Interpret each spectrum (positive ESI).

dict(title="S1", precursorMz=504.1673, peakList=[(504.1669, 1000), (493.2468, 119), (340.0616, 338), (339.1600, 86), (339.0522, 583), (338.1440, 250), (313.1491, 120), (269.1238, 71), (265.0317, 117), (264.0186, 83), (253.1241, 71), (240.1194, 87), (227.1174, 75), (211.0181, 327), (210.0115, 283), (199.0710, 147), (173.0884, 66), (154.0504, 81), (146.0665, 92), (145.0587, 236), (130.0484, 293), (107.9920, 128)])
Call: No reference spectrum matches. No confident formula. Fragments with one fitting formula: 145.0587 C5H9N2O3+, 130.0484 C5H8NO3+. tR 6.0 min.

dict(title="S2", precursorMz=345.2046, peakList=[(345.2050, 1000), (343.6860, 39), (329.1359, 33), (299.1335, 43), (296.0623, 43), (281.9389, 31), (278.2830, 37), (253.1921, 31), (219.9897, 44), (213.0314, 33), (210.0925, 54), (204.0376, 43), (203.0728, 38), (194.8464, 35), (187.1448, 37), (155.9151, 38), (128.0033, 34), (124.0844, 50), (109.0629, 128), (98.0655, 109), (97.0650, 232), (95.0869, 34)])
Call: The ion is C21H29O4+. tR 6.4 min.

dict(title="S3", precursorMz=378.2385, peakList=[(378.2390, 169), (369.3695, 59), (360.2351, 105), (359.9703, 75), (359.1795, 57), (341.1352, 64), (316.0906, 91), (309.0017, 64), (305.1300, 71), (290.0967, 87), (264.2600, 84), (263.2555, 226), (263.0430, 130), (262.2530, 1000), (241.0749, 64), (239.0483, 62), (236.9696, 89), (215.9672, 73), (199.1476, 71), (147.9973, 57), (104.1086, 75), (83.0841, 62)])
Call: Ion formula probably C18H37NO5P+. Some main peaks are unassigned, so the spectrum may be mixed. tR 7.2 min.

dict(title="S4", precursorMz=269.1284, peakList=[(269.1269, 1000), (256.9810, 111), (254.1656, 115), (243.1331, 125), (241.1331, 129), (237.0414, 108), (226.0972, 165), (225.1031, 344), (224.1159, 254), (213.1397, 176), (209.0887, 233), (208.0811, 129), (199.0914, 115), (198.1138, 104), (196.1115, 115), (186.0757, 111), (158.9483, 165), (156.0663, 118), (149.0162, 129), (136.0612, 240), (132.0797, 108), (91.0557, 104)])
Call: Ion formula probably C16H17N2O2+. A better scan would help confirm this. tR 6.3 min.

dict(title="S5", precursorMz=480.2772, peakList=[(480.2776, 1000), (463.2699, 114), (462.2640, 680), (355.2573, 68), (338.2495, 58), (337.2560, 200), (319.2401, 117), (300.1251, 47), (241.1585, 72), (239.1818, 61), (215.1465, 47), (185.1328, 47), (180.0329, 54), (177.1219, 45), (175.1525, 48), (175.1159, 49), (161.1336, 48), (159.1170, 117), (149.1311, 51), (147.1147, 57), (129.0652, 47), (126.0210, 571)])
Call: [M+H-2H2O]+ of C26H45NO7S; a weak lead is taurohyocholic acid, CC(CCC(=O)NCCS(=O)(=O)O)C1CCC2C3C(O)C(O)C4CC(O)CCC4(C)C3CCC12C or something close to it. tR 5.4 min.
Chance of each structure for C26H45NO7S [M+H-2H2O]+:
taurohyocholic acid, CC(CCC(=O)NCCS(=O)(=O)O)C1CCC2C3C(O)C(O)C4CC(O)CCC4(C)C3CCC12C (0.22)
none of these (0.78)
Annotated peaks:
480.2776 = precursor
462.2640 = C26H40NO4S+
338.2495 = C20H36NOS+
319.2401 = C24H31+
300.1251 = C14H22NO4S+
241.1585 = C17H21O+
239.1818 = C15H27S+
149.1311 = C11H17+
126.0210 = C2H8NO3S+

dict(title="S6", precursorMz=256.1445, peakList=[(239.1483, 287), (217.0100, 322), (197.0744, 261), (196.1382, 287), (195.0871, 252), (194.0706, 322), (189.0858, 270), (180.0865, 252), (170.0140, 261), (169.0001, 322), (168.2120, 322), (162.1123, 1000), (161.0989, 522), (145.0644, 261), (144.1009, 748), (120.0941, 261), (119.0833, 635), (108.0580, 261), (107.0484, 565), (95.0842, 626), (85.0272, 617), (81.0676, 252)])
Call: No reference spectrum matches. No confident formula. Fragments with one fitting formula: 95.0842 C7H11+. tR 5.7 min.

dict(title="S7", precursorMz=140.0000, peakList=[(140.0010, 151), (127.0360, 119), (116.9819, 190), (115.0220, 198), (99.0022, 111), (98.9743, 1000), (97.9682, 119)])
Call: Reads as inorganic or metal-containing ion. tR 5.6 min.

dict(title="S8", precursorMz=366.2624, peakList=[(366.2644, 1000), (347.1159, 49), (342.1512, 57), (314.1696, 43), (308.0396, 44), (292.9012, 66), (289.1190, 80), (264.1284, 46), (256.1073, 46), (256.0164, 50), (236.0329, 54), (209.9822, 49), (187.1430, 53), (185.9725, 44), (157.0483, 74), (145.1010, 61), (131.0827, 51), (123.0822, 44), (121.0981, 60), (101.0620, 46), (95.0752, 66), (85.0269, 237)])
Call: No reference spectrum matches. No confident formula. Fragments with one fitting formula: 145.1010 C11H13+. tR 6.8 min.

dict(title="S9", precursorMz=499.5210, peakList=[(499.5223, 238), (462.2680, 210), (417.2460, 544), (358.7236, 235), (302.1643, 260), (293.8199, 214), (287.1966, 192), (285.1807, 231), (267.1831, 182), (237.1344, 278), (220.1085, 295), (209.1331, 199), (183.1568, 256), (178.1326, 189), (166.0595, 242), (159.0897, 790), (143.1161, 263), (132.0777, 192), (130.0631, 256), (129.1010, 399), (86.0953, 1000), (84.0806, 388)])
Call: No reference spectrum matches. No confident formula. Fragments with one fitting formula: 86.0953 C5H12N+, 84.0806 C5H10N+. tR 4.8 min.

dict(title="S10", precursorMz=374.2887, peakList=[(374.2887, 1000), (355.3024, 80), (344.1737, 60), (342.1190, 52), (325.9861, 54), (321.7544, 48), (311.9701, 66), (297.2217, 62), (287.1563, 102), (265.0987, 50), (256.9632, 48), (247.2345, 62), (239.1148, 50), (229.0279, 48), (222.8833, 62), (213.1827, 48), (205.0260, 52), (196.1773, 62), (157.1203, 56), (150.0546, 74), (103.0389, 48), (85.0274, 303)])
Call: Ion formula probably C20H40NO5+. tR 6.3 min.

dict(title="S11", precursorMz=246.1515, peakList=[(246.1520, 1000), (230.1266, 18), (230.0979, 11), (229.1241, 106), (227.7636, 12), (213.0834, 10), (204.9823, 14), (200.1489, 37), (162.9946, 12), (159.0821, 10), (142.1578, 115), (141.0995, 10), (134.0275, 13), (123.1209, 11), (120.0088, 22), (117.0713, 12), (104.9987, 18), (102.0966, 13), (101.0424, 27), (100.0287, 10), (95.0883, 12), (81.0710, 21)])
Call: C12H24NO2S+; most likely C12H23NO2S as [M+H]+. No structure assigned. A better scan would help confirm this. tR 6.1 min.
Annotated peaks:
246.1520 = precursor
229.1241 = C12H21O2S+
159.0821 = C8H15OS+
142.1578 = C9H20N+
104.9987 = C3H5O2S+

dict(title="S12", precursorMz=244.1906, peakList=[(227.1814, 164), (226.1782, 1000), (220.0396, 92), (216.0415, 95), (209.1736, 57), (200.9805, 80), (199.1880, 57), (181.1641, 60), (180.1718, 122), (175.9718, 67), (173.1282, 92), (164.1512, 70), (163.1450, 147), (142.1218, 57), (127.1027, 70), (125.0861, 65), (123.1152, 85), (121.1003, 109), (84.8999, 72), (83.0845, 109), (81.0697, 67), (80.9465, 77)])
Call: [M+H]+ of C13H25NO3; a weak lead is N-Undecanoylglycine, CCCCCCCCCCC(=O)NCC(=O)O or something close to it. tR 6.0 min.
Chance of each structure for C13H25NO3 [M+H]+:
N-Undecanoylglycine, CCCCCCCCCCC(=O)NCC(=O)O (0.43)
none of these (0.57)
Annotated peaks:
226.1782 = C13H24NO2+
142.1218 = C8H16NO+
123.1152 = C9H15+
121.1003 = C9H13+
83.0845 = C6H11+
81.0697 = C6H9+

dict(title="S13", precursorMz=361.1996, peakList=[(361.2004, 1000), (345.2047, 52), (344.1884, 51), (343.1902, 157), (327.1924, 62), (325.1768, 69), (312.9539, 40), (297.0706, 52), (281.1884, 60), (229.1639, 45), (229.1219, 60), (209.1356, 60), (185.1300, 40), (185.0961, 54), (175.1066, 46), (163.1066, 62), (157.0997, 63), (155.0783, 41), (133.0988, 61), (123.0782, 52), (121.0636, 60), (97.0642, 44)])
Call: C21H29O5+; most likely C21H28O5 as [M+H]+. No structure assigned. tR 5.7 min.

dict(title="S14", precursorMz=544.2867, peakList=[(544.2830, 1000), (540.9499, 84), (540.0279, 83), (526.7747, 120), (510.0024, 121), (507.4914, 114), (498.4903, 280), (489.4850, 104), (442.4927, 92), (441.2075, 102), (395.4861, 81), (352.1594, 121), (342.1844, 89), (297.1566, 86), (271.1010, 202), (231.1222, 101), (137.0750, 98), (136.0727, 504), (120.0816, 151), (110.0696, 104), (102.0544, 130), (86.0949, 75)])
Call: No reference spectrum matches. No confident formula. Fragments with one fitting formula: 102.0544 C4H8NO2+, 86.0949 C5H12N+. tR 5.2 min.

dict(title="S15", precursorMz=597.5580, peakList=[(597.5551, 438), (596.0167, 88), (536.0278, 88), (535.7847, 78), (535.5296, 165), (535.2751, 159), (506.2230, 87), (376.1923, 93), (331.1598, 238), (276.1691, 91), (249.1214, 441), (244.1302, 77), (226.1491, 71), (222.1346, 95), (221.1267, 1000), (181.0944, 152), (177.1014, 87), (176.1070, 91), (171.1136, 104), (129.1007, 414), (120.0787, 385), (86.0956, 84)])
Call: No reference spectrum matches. Ranked ion formulas (unconfirmed): C36H73N2O4+, score 0.12. Fragments with one fitting formula: 86.0956 C5H12N+. tR 4.9 min.

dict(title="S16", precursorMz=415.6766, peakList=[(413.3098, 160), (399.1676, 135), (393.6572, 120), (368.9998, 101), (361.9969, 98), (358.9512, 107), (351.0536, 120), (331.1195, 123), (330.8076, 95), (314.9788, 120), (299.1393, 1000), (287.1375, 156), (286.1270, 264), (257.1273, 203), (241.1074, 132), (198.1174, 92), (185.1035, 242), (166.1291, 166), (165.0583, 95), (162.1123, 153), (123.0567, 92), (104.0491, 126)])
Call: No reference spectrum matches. No confident formula. Fragments with one fitting formula: 162.1123 C7H16NO3+, 104.0491 C7H6N+. tR 6.6 min.

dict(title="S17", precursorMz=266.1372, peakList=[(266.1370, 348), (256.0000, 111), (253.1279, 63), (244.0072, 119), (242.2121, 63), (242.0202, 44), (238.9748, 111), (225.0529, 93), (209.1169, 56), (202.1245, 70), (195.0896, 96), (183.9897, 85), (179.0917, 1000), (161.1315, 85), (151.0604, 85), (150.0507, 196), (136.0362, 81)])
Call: Ion formula probably C14H20NO4+. tR 6.2 min.
Annotated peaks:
266.1370 = precursor
209.1169 = C12H17O3+
179.0917 = C10H13NO2+•
161.1315 = C12H17+

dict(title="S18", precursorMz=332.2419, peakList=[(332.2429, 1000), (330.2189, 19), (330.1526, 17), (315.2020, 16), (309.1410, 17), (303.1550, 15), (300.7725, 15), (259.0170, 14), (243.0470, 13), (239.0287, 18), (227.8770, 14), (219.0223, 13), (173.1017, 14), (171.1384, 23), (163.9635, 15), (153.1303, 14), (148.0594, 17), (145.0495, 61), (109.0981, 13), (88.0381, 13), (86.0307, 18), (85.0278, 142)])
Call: Ion formula probably C17H34NO5+. tR 5.5 min.
Annotated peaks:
332.2429 = precursor
148.0594 = C5H10NO4+
145.0495 = C6H9O4+
88.0381 = C3H6NO2+
85.0278 = C4H5O2+

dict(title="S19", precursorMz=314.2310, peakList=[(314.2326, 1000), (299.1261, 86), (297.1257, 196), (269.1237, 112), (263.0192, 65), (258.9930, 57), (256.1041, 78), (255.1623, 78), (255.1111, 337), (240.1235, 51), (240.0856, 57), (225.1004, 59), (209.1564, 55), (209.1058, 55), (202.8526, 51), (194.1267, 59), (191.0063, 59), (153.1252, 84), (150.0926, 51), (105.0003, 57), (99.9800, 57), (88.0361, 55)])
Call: The ion is C17H32NO4+. A better scan would help confirm this. tR 6.0 min.

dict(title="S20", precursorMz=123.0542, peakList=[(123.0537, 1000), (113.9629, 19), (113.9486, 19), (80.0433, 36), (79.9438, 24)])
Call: Ion formula probably C6H7N2O+. A better scan would help confirm this. tR 7.3 min.

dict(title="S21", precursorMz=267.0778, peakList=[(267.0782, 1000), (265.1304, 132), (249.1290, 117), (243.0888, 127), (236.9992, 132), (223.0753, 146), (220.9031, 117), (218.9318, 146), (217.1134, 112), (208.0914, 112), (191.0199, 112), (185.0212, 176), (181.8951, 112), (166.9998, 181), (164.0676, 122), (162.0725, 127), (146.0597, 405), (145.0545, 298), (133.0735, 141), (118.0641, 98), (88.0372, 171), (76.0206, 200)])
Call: Ion formula probably C12H15N2O3S+. A better scan would help confirm this. tR 5.0 min.

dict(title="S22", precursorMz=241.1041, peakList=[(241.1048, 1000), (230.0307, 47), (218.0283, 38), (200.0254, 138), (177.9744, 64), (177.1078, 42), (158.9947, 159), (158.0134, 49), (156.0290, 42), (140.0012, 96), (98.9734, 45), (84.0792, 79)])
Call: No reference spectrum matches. No confident formula. Fragments with one fitting formula: 84.0792 C5H10N+. tR 5.9 min.

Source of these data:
Source: Mus musculus
MS platform: maXis
Project: CalTech murine model autism study
